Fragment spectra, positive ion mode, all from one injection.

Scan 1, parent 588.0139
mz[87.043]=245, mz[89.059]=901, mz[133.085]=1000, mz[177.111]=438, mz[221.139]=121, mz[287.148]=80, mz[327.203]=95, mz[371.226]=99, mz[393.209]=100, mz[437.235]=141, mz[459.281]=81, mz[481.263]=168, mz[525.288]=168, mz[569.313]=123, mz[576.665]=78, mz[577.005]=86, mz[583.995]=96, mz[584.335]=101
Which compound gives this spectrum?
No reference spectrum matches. Formula: undetermined. Small ions: 89.059 C4H9O2+, 87.043 C4H7O2+. It comes off at 233 s.

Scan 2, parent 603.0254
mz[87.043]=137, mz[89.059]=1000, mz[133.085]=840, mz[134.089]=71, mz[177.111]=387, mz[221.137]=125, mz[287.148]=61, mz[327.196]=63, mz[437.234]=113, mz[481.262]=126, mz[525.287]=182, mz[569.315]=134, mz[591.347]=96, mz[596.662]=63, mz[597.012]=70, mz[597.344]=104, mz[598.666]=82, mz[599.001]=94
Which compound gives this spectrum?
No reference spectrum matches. Formula: undetermined. Small ions: 89.059 C4H9O2+, 87.043 C4H7O2+. It comes off at 234 s.

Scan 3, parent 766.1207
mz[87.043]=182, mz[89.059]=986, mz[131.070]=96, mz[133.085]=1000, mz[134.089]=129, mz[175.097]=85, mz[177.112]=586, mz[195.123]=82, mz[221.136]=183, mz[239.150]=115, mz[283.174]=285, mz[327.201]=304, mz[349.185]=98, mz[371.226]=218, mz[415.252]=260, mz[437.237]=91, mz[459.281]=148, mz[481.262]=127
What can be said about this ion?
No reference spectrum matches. Formula: undetermined. Small ions: 131.070 C6H11O3+, 89.059 C4H9O2+, 87.043 C4H7O2+. It comes off at 234 s.

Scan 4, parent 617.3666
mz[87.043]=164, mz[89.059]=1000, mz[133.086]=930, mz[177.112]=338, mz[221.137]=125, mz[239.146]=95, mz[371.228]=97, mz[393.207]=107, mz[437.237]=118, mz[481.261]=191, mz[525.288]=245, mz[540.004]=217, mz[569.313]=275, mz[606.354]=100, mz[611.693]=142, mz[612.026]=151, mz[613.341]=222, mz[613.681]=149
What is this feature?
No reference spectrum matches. Formula: undetermined. Small ions: 133.086 C6H13O3+, 89.059 C4H9O2+, 87.043 C4H7O2+. It comes off at 235 s.

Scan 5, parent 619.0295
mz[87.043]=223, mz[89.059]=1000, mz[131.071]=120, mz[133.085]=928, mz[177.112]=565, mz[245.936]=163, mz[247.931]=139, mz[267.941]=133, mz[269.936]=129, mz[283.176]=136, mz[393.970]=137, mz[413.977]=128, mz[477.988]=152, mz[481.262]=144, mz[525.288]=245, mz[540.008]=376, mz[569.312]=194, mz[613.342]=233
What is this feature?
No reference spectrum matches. Formula: undetermined. Small ions: 131.071 C6H11O3+, 89.059 C4H9O2+, 87.043 C4H7O2+. It comes off at 236 s.

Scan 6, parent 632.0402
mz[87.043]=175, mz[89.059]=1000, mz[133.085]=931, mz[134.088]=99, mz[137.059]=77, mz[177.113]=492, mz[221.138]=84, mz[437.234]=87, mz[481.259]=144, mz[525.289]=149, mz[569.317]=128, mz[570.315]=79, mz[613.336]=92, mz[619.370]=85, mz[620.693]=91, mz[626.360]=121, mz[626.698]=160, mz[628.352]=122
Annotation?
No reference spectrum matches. Formula: undetermined. Small ions: 89.059 C4H9O2+, 87.043 C4H7O2+. It comes off at 236 s.

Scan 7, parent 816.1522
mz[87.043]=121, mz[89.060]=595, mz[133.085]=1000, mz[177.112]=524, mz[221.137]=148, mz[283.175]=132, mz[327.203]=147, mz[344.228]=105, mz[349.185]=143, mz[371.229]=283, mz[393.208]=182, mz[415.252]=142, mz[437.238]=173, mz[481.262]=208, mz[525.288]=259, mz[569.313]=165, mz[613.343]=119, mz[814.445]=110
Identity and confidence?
Best ion formula, uncertain: C42H27N5NaO12+. Another ion of the same compound would help confirm this. It comes off at 237 s.

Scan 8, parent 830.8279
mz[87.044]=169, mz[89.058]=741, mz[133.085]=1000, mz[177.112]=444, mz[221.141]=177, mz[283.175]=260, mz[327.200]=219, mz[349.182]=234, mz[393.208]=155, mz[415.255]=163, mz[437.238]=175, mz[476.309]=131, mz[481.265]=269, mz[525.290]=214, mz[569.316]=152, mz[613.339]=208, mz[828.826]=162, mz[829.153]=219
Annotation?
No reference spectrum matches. Formula: undetermined. Small ions: 89.058 C4H9O2+, 87.044 C4H7O2+. It comes off at 238 s.

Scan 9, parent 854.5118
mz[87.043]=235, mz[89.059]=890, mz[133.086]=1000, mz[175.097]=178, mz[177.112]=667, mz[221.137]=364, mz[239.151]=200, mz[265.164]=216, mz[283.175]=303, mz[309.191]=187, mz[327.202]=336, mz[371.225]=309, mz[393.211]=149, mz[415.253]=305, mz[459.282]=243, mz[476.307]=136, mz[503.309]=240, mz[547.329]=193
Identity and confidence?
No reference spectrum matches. Formula: undetermined. Small ions: 133.086 C6H13O3+, 89.059 C4H9O2+, 87.043 C4H7O2+. It comes off at 240 s.

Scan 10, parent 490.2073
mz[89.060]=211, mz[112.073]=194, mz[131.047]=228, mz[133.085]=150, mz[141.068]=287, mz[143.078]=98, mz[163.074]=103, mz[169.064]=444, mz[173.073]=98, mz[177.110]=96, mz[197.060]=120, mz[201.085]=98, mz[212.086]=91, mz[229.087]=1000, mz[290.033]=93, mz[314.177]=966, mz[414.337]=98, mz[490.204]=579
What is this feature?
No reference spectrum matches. Formula: undetermined. Small ions: 89.060 C4H9O2+. It comes off at 241 s.

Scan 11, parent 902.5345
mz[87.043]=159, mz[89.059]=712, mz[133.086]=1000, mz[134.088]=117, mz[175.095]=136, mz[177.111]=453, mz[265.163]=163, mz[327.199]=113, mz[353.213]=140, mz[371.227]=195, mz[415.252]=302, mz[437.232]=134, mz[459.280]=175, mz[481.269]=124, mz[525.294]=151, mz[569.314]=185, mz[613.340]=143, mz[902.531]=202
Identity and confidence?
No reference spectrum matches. Formula: undetermined. Small ions: 133.086 C6H13O3+, 89.059 C4H9O2+, 87.043 C4H7O2+. It comes off at 241 s.

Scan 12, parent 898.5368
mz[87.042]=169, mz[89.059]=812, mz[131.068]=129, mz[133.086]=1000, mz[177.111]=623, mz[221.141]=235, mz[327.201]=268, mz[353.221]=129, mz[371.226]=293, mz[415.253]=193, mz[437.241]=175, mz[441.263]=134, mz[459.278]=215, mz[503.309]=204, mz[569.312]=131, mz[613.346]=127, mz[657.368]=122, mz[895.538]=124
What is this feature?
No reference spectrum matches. Formula: undetermined. Small ions: 133.086 C6H13O3+, 89.059 C4H9O2+. It comes off at 242 s.

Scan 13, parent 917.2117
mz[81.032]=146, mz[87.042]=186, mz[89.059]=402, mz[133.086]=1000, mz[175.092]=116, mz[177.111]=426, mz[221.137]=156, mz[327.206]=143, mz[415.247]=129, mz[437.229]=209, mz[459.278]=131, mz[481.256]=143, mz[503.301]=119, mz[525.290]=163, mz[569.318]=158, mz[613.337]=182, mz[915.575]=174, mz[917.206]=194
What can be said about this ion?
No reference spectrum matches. Formula: undetermined. Small ions: 133.086 C6H13O3+, 89.059 C4H9O2+. It comes off at 242 s.

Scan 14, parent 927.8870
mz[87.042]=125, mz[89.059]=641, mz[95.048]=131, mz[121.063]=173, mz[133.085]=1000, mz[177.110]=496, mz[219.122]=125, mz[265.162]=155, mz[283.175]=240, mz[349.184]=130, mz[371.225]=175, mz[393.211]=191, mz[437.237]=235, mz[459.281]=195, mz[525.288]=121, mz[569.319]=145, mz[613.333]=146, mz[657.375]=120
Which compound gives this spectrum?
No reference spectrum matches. Formula: undetermined. Small ions: 89.059 C4H9O2+. It comes off at 243 s.

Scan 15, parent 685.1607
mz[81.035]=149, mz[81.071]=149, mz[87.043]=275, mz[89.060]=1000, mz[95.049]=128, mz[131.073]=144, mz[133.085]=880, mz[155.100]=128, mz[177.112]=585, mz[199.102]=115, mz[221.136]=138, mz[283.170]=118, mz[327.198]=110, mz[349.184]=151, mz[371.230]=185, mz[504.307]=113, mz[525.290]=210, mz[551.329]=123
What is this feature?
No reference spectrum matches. Formula: undetermined. Small ions: 89.060 C4H9O2+, 87.043 C4H7O2+. It comes off at 243 s.

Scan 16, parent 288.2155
mz[85.028]=280 C4H5O2+, mz[86.032]=21, mz[86.097]=18 C5H12N+, mz[120.077]=18, mz[132.994]=25, mz[133.098]=20, mz[137.004]=22, mz[153.001]=20, mz[154.185]=21, mz[175.115]=21, mz[212.084]=23, mz[223.106]=21, mz[229.143]=94 C12H21O4+ loss of C3H9N, mz[253.172]=36, mz[267.147]=23, mz[276.175]=18, mz[286.241]=21, mz[288.217]=1000 precursor
Which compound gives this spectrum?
Best ion formula, uncertain: C15H30NO4+. It comes off at 245 s.

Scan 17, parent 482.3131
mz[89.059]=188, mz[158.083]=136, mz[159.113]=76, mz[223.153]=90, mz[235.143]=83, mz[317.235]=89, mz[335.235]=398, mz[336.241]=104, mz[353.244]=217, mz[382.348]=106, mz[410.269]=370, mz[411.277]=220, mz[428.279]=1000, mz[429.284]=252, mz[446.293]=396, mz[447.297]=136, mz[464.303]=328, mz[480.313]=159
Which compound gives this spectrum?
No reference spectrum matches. Formula: undetermined. Precursor loses H2O to 464.303, 3 H2O to 428.279. Small ions: 89.059 C4H9O2+. It comes off at 246 s.

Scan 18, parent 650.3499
mz[89.059]=43 C4H9O2+, mz[133.087]=44, mz[177.110]=46, mz[319.242]=34 C24H31+, mz[337.247]=30 C22H34NaO+, mz[412.281]=116, mz[413.283]=51, mz[430.291]=41, mz[448.296]=31 C30H40O3+•, mz[466.310]=73 C24H45NNaO6+, mz[467.324]=31 C26H45NO6+•, mz[468.316]=31 C22H46NO9+, mz[486.254]=39 C26H39NaO7+•, mz[488.303]=50 C21H46NO11+, mz[504.270]=72, mz[505.259]=30, mz[575.327]=36, mz[650.351]=1000 precursor
Best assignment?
Best ion formula, uncertain: C32H53NNaO11+. It comes off at 248 s.

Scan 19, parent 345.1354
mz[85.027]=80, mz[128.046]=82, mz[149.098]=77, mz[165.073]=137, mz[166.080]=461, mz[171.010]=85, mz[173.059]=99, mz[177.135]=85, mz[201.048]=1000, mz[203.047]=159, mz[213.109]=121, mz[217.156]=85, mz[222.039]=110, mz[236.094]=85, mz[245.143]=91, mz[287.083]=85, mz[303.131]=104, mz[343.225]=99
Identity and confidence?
Best ion formula, uncertain: C19H22ClN2O2+. A better scan would help confirm this. It comes off at 256 s.

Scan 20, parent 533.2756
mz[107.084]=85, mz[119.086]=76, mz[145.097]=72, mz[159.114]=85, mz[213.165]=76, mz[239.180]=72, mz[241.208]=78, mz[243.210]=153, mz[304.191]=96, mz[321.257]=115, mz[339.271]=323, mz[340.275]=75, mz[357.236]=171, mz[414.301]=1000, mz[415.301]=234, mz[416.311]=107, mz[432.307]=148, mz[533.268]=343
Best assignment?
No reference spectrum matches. Formula: undetermined. It comes off at 257 s.

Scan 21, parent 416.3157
mz[76.039]=499 C2H6NO2+, mz[93.070]=138 C7H9+, mz[95.085]=122 C7H11+, mz[149.130]=114, mz[151.107]=94, mz[159.116]=105 C12H15+, mz[161.127]=113, mz[189.166]=141, mz[213.164]=121 C16H21+, mz[227.181]=97, mz[229.195]=129 C17H25+, mz[255.211]=97, mz[323.273]=292 C24H35+ loss of C2H7NO3, mz[339.269]=95, mz[341.282]=188 C24H37O+ loss of C2H5NO2, mz[342.289]=108 C24H38O+•, mz[414.304]=727, mz[416.316]=1000 precursor
Which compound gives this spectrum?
Composition C26H42NO3+; not identified further. Likely class: Steroids and steroid derivatives. It comes off at 280 s.

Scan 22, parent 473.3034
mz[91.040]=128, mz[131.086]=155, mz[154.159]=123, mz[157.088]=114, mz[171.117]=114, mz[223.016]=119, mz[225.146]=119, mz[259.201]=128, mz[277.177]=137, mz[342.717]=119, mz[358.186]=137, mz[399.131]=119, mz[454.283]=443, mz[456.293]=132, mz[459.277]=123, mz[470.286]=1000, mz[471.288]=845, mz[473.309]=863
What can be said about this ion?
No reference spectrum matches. Formula: undetermined. Small ions: 171.117 C13H15+, 154.159 C10H20N+, 131.086 C10H11+. It comes off at 280 s.

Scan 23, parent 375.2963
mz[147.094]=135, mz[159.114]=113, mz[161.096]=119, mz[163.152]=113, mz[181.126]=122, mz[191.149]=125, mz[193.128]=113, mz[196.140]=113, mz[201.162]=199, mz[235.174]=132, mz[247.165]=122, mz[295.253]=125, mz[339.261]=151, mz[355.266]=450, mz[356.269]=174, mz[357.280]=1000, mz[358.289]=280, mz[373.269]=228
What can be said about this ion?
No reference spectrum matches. Formula: undetermined. It comes off at 297 s.

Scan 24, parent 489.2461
mz[90.057]=104, mz[147.120]=104, mz[193.121]=201 C12H17O2+, mz[201.088]=101 C11H14NaO2+, mz[213.122]=107, mz[232.141]=127, mz[257.100]=101 C12H17O6+, mz[259.171]=101, mz[281.157]=104 C12H25O7+, mz[313.214]=1000 C21H29O2+, mz[314.218]=149, mz[315.227]=120 C19H32NaO2+, mz[325.222]=127 C15H33O7+, mz[331.177]=153, mz[471.251]=120, mz[478.215]=117, mz[487.285]=133, mz[489.240]=257 precursor
Best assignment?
Best ion formula, uncertain: C25H38NaO8+. It comes off at 302 s.

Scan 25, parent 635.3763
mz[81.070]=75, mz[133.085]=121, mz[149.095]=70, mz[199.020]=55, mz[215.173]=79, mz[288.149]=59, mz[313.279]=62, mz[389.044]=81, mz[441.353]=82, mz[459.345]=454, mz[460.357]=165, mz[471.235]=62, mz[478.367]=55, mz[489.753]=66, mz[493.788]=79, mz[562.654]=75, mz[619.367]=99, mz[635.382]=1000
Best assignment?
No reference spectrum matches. Formula: undetermined. Precursor loses C6H8O6 to 459.345. Small ions: 81.070 C6H9+. It comes off at 305 s.

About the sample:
Source: Homo sapiens
Acquired on: maXis
Study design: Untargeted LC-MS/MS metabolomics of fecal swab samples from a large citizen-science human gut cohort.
Material: feces
Clinical group: unhealthy (not otherwise specified)
Extract: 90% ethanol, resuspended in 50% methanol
Project: AmericanGut3K dataset
Keywords: Fecal
